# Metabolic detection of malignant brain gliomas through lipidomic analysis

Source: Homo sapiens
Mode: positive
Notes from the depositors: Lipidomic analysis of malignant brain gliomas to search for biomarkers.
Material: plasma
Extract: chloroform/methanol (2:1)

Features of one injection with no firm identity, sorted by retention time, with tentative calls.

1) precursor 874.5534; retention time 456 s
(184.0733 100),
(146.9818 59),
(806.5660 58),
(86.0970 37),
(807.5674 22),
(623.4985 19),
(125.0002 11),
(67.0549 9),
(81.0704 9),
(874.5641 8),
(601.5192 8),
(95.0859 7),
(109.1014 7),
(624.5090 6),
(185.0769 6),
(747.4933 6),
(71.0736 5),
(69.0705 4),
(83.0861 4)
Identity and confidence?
Fragments with one fitting formula: 109.1014 C8H13+, 95.0859 C7H11+, 86.0970 C5H12N+, 81.0704 C6H9+, 67.0549 C5H7+.

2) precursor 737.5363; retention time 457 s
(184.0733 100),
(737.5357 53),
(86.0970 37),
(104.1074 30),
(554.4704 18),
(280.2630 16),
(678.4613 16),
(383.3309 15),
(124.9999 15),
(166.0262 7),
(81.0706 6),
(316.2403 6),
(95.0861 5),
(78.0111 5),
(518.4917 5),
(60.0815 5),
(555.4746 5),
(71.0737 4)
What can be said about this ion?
Fragments with one fitting formula: 104.1074 C5H14NO+, 95.0861 C7H11+, 86.0970 C5H12N+, 81.0706 C6H9+. Often a marker: 104.1074 (choline); isomers are possible.

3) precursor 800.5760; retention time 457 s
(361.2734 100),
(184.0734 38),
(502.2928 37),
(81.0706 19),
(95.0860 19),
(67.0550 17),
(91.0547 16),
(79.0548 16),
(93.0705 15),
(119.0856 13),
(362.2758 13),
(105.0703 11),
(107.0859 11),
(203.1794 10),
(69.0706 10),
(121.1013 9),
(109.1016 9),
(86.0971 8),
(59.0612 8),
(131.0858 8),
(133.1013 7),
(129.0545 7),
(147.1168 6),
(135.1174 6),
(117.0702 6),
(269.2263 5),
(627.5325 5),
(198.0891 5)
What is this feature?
Best ion formula, uncertain: C44H83NO9P+.
Fragment ions: 502.2928 = C25H45NO7P+ | 361.2734 = C23H37O3+ | 269.2263 = C20H29+ | 203.1794 = C15H23+ | 198.0891 = C6H17NO4P+ | 147.1168 = C11H15+ | 135.1174 = C10H15+ | 133.1013 = C10H13+ | 131.0858 = C10H11+ | 129.0545 = C6H9O3+ | 121.1013 = C9H13+ | 119.0856 = C9H11+ | 117.0702 = C9H9+ | 109.1016 = C8H13+ | 107.0859 = C8H11+ | 105.0703 = C8H9+ | 95.0860 = C7H11+ | 93.0705 = C7H9+ | 91.0547 = C7H7+ | 86.0971 = C5H12N+ | 81.0706 = C6H9+ | 79.0548 = C6H7+ | 69.0706 = C5H9+ | 67.0550 = C5H7+

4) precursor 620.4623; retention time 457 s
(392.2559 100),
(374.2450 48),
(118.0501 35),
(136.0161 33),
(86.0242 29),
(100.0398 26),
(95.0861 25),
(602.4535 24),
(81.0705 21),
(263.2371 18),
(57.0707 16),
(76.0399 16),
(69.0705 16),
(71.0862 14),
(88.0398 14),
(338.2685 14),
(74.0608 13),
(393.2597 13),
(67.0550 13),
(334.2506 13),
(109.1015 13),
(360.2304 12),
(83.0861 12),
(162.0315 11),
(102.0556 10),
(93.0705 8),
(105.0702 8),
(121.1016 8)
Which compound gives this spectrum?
Ranked ion formulas (unconfirmed): C35H62N3O6+, score 0.60. If right, neutral C35H61N3O6, [M+H]+. If C35H62N3O6+: peaks explained: 602.4535 C35H60N3O5+, 392.2559 C21H34N3O4+, 374.2450 C21H32N3O3+, 360.2304 C20H30N3O3+, 338.2685 C20H36NO3+, 334.2506 C19H32N3O2+, 263.2371 C18H31O+, 121.1016 C9H13+, 118.0501 C4H8NO3+, 109.1015 C8H13+, 105.0702 C8H9+, 102.0556 C4H8NO2+, 100.0398 C4H6NO2+, 95.0861 C7H11+, 93.0705 C7H9+, 88.0398 C3H6NO2+, 86.0242 C3H4NO2+, 83.0861 C6H11+, 81.0705 C6H9+, 76.0399 C2H6NO2+, 74.0608 C3H8NO+, 71.0862 C5H11+, 69.0705 C5H9+, 67.0550 C5H7+, 57.0707 C4H9+. Mass differences fit H2O to 602.4535.

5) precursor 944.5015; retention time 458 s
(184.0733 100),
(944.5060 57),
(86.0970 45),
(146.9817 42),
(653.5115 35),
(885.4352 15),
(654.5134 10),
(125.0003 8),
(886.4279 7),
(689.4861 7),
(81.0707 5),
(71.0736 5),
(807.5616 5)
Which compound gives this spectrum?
Mass differences fit C3H9N to 885.4352. Fragments with one fitting formula: 86.0970 C5H12N+, 81.0707 C6H9+.

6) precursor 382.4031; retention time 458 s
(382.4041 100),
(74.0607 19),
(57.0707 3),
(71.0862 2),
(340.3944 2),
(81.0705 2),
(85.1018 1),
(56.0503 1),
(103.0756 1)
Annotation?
[M+H]+ of C25H51NO; a weak lead is N-docosyl-N-methylacetamide, CCCCCCCCCCCCCCCCCCCCCCN(C)C(C)=O or something close to it.
Candidates for C25H51NO [M+H]+, with the chance of each: 69% N-docosyl-N-methylacetamide, CCCCCCCCCCCCCCCCCCCCCCN(C)C(C)=O | 31% none of these
Fragment ions: 382.4041 = C25H52NO+ precursor | 340.3944 = C23H50N+ (loss of C2H2O) | 85.1018 = C6H13+ | 81.0705 = C6H9+ | 74.0607 = C3H8NO+ | 71.0862 = C5H11+ | 57.0707 = C4H9+ | 56.0503 = C3H6N+

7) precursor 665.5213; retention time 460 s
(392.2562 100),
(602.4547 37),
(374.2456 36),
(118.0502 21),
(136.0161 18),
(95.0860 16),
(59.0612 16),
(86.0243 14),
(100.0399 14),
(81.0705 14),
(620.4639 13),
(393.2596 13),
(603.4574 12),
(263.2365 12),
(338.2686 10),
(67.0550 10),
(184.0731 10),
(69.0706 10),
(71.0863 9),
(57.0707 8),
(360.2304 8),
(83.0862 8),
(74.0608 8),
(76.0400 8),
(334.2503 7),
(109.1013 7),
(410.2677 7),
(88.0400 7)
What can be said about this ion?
Mass differences fit C2H7N to 620.4639. Fragments with one fitting formula: 118.0502 C4H8NO3+, 109.1013 C8H13+, 100.0399 C4H6NO2+, 95.0860 C7H11+, 88.0400 C3H6NO2+, 86.0243 C3H4NO2+, 83.0862 C6H11+, 81.0705 C6H9+, 76.0400 C2H6NO2+, 74.0608 C3H8NO+, 71.0863 C5H11+, 69.0706 C5H9+, 67.0550 C5H7+, 59.0612 C2H7N2+, 57.0707 C4H9+.

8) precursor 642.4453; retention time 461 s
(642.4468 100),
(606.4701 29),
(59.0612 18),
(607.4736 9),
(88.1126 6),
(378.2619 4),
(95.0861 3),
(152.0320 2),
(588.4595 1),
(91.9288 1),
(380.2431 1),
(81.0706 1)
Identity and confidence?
Mass differences fit HCl to 606.4701. Fragments with one fitting formula: 95.0861 C7H11+, 88.1126 C5H14N+, 59.0612 C2H7N2+.

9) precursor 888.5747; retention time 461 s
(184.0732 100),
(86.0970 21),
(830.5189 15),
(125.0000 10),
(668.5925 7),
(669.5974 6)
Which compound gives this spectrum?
Probably PC 42:9;O2, C50H82NO10P, as [M+H]+.
Fragment ions: 669.5974 = C48H77O+ | 125.0000 = C2H6O4P+ | 86.0970 = C5H12N+

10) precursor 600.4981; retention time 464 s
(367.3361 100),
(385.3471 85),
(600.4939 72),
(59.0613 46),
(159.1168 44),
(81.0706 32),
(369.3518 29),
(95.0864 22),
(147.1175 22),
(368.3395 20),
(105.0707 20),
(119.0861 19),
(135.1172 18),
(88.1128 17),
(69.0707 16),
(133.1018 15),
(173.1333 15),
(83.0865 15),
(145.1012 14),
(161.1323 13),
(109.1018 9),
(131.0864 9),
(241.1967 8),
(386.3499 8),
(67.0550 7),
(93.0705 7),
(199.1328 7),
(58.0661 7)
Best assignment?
Fragments with one fitting formula: 173.1333 C13H17+, 161.1323 C12H17+, 159.1168 C12H15+, 147.1175 C11H15+, 145.1012 C11H13+, 135.1172 C10H15+, 133.1018 C10H13+, 131.0864 C10H11+, 119.0861 C9H11+, 109.1018 C8H13+, 105.0707 C8H9+, 95.0864 C7H11+, 93.0705 C7H9+, 88.1128 C5H14N+, 83.0865 C6H11+, 81.0706 C6H9+, 69.0707 C5H9+, 67.0550 C5H7+, 59.0613 C2H7N2+, 58.0661 C3H8N+.

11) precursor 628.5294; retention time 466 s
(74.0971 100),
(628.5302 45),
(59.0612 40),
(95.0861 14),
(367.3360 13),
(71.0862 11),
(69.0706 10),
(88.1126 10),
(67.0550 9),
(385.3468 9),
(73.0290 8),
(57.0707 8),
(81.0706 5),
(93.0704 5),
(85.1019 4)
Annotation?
Fragments with one fitting formula: 95.0861 C7H11+, 88.1126 C5H14N+, 74.0971 C4H12N+, 73.0290 C3H5O2+, 71.0862 C5H11+, 69.0706 C5H9+, 67.0550 C5H7+, 59.0612 C2H7N2+, 57.0707 C4H9+.

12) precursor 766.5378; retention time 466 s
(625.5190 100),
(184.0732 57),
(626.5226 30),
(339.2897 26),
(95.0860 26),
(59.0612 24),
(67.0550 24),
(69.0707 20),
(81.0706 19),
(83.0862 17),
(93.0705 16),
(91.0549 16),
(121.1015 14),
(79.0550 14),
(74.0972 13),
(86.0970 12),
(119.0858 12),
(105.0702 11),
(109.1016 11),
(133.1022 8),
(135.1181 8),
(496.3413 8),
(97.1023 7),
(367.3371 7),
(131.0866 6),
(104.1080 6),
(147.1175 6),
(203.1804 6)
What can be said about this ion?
The ion is C43H77NO8P+.
Fragment ions: 496.3413 = C24H51NO7P+ | 367.3371 = C27H43+ | 339.2897 = C21H39O3+ | 203.1804 = C15H23+ | 147.1175 = C11H15+ | 135.1181 = C10H15+ | 133.1022 = C10H13+ | 131.0866 = C10H11+ | 121.1015 = C9H13+ | 119.0858 = C9H11+ | 109.1016 = C8H13+ | 105.0702 = C8H9+ | 104.1080 = C5H14NO+ | 97.1023 = C7H13+ | 95.0860 = C7H11+ | 93.0705 = C7H9+ | 91.0549 = C7H7+ | 86.0970 = C5H12N+ | 83.0862 = C6H11+ | 81.0706 = C6H9+ | 79.0550 = C6H7+ | 74.0972 = C4H12N+ | 69.0707 = C5H9+ | 67.0550 = C5H7+

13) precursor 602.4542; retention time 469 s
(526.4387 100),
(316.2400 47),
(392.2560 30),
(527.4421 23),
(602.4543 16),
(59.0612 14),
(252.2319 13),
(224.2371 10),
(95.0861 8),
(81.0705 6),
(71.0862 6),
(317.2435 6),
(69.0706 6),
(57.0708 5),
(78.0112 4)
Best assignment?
Fragments with one fitting formula: 95.0861 C7H11+, 81.0705 C6H9+, 71.0862 C5H11+, 69.0706 C5H9+, 59.0612 C2H7N2+, 57.0708 C4H9+.

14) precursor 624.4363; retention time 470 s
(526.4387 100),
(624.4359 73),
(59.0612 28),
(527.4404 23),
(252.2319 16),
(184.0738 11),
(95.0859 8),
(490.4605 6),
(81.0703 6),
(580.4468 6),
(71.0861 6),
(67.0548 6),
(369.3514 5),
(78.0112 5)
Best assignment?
Fragments with one fitting formula: 95.0859 C7H11+, 81.0703 C6H9+, 71.0861 C5H11+, 67.0548 C5H7+, 59.0612 C2H7N2+.

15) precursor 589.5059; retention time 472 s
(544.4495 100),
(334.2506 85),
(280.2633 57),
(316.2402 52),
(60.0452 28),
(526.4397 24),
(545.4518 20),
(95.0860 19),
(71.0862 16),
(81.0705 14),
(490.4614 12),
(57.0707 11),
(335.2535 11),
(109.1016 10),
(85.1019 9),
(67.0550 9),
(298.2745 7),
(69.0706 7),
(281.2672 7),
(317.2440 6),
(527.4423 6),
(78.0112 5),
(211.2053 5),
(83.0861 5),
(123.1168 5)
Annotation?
Mass differences fit C2H7N to 544.4495. Fragments with one fitting formula: 109.1016 C8H13+, 95.0860 C7H11+, 85.1019 C6H13+, 81.0705 C6H9+, 71.0862 C5H11+, 69.0706 C5H9+, 67.0550 C5H7+, 60.0452 C2H6NO+, 57.0707 C4H9+.
